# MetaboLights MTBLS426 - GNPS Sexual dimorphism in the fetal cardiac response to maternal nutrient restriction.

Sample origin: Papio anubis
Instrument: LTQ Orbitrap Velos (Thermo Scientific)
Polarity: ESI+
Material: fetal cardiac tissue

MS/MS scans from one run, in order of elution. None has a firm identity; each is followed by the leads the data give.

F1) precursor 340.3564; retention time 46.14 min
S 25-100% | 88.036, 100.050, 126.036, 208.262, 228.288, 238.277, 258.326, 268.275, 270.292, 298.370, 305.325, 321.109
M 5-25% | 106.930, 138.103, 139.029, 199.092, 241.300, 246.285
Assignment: Best ion formula, uncertain: C22H46NO+. A better scan would help confirm this.

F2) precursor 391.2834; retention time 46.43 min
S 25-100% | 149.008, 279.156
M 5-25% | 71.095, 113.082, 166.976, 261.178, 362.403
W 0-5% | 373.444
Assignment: Best ion formula, uncertain: C24H39O4+. Some main peaks are unassigned, so the spectrum may be mixed.

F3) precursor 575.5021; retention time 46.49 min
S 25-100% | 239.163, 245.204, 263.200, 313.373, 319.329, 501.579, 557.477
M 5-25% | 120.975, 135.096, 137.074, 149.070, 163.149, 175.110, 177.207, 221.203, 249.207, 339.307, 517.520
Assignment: Composition C37H67O4+; not identified further. A better scan would help confirm this. Some main peaks are unassigned, so the spectrum may be mixed.

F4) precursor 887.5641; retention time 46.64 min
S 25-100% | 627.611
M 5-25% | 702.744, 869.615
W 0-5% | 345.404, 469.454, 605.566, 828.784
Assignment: Best ion formula, uncertain: C47H84O13P+. A better scan would help confirm this.

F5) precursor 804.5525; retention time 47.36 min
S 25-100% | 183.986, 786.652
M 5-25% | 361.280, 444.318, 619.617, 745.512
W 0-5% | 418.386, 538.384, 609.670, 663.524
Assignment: Best ion formula, uncertain: C46H79NO8P+.

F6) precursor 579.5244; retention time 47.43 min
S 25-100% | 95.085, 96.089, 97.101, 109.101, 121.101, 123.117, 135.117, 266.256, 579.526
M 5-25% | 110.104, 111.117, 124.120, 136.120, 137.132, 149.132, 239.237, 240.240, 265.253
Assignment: By mass alone: 149.132 C11H17+, 137.132 C10H17+, 135.117 C10H15+, 123.117 C9H15+, 121.101 C9H13+, 111.117 C8H15+, 109.101 C8H13+, 97.101 C7H13+, 95.085 C7H11+.

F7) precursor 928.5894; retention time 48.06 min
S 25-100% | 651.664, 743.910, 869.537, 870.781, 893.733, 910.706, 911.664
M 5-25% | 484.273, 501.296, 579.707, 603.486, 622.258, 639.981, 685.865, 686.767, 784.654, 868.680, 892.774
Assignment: Best ion formula, uncertain: C49H87NO13P+. Some main peaks are unassigned, so the spectrum may be mixed.

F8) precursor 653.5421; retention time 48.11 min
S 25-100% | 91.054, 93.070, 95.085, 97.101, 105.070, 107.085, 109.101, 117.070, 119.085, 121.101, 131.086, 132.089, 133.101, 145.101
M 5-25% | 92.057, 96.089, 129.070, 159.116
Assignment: By mass alone: 159.116 C12H15+, 145.101 C11H13+, 133.101 C10H13+, 131.086 C10H11+, 129.070 C10H9+, 121.101 C9H13+, 119.085 C9H11+, 117.070 C9H9+, 109.101 C8H13+, 107.085 C8H11+, 105.070 C8H9+, 97.101 C7H13+, 95.085 C7H11+, 93.070 C7H9+, 91.054 C7H7+.

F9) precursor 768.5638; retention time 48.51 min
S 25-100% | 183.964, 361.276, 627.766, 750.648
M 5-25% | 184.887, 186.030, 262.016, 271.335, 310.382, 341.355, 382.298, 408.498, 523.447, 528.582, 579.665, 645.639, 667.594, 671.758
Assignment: Best ion formula, uncertain: C40H81NO10P+. What was isolated is the M+2 isotope of that ion.

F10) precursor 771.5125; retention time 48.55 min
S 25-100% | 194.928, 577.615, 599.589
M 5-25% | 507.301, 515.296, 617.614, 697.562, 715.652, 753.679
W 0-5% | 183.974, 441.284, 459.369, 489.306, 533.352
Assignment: Best ion formula, uncertain: C40H77NaO10P+. A better scan would help confirm this. Some main peaks are unassigned, so the spectrum may be mixed.

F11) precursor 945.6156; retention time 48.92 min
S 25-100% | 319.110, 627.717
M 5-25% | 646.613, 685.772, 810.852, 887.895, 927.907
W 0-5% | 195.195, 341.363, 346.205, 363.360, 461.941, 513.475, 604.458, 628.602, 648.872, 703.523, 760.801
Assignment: Best ion formula, uncertain: C49H90N2O13P+. This ion alone may not settle the call. Some main peaks are unassigned, so the spectrum may be mixed.

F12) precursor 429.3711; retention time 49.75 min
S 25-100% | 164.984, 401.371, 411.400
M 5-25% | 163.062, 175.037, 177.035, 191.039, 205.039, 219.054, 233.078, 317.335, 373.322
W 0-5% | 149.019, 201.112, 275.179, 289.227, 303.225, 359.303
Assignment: Composition C29H49O2+; not identified further. A better scan would help confirm this. Some main peaks are unassigned, so the spectrum may be mixed.

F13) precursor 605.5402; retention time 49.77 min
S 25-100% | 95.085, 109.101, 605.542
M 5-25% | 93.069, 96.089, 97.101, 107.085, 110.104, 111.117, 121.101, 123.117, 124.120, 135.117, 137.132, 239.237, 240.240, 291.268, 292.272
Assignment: By mass alone: 137.132 C10H17+, 135.117 C10H15+, 123.117 C9H15+, 121.101 C9H13+, 111.117 C8H15+, 109.101 C8H13+, 107.085 C8H11+, 97.101 C7H13+, 95.085 C7H11+, 93.069 C7H9+. Formula candidates: C39H74O2P+ (74% of fragment height). If right, neutral C39H73O2P, [M+H]+.

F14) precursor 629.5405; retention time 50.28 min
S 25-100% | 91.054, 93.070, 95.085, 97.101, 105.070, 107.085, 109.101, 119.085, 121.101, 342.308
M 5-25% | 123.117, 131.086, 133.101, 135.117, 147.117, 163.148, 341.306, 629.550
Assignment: Best ion formula, uncertain: C41H71O4+.

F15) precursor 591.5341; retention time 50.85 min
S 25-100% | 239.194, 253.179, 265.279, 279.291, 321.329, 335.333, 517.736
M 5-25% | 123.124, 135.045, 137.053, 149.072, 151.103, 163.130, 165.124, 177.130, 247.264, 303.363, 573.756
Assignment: Composition C38H71O4+; not identified further. A better scan would help confirm this. Some main peaks are unassigned, so the spectrum may be mixed.

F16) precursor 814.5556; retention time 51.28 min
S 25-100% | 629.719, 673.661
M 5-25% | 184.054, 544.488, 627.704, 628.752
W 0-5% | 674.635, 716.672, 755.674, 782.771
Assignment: Best ion formula, uncertain: C42H82NNaO10P+. Some main peaks are unassigned, so the spectrum may be mixed.

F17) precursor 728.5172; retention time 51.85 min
S 25-100% | 146.982 [C2H5NaO4P+], 523.471, 545.454, 669.446 [C35H67NaO8P+ (C3H9N lost)], 728.519 [C38H76NNaO8P+ precursor]
M 5-25% | 184.073
W 0-5% | 413.208, 441.238
Assignment: Ion C38H76NNaO8P+, likely [M+Na]+ of C38H76NO8P; structure open. Likely class: Glycerophospholipids. (p = 0.90)

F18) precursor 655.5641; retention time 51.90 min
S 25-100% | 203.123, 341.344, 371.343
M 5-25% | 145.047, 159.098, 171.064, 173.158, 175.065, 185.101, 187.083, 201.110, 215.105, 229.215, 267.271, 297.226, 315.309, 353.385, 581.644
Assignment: Composition C43H75O4+; not identified further. A better scan would help confirm this. Some main peaks are unassigned, so the spectrum may be mixed.

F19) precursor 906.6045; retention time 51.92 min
S 25-100% | 308.221 [C18H30NO3+], 502.453, 503.417, 787.620 [C45H88O8P+], 789.767, 846.549 [C44H81NO12P+ (C3H8O lost)], 847.562, 848.762, 889.851
M 5-25% | 327.050 [C17H11O7+], 430.216, 624.489 [C37H69O5P+•], 625.888, 626.637, 667.344 [C31H56O13P+], 786.814, 799.585 [C45H84O9P+], 888.863
Assignment: Best ion formula, uncertain: C47H89NO13P+. (p = 0.51)

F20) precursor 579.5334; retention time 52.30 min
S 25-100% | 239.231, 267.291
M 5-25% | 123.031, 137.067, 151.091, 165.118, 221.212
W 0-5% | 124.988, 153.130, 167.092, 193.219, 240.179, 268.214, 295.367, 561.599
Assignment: Composition C37H71O4+; not identified further. A better scan would help confirm this. Some main peaks are unassigned, so the spectrum may be mixed.

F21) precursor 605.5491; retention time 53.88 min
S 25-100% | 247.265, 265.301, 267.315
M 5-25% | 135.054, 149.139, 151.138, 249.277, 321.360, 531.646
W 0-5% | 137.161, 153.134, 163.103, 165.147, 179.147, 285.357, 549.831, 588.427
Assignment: Composition C39H73O4+; not identified further. A better scan would help confirm this. Some main peaks are unassigned, so the spectrum may be mixed.

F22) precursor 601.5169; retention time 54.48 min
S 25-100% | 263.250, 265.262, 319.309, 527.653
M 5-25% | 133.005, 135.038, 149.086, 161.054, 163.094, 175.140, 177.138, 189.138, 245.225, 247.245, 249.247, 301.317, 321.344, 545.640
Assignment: Best ion formula, uncertain: C39H69O4+. A better scan would help confirm this. Some main peaks are unassigned, so the spectrum may be mixed.

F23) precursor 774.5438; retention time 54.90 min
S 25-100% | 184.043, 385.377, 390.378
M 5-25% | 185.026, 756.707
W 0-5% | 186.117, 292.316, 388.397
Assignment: Composition C45H77NO7P+; not identified further. A better scan would help confirm this. Some main peaks are unassigned, so the spectrum may be mixed.

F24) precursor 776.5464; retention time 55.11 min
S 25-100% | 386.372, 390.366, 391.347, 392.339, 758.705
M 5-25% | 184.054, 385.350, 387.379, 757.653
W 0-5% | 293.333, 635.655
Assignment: Best ion formula, uncertain: C45H77NO7P+. What was isolated is the M+2 isotope of that ion.

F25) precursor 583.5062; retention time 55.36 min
S 25-100% | 93.070 [C7H9+], 95.085 [C7H11+], 97.065 [C6H9O+], 121.101 [C9H13+], 279.268 [C19H35O+], 583.508 [C39H67O3+ precursor]
M 5-25% | 91.054 [C7H7+], 97.101 [C7H13+], 105.070 [C8H9+], 107.085 [C8H11+], 109.101 [C8H13+], 119.085 [C9H11+], 123.117 [C9H15+], 131.086 [C10H11+], 133.101 [C10H13+], 135.117 [C10H15+], 145.101 [C11H13+], 285.221 [C20H29O+]
Assignment: Best ion formula, uncertain: C39H67O3+. (p = 0.51)
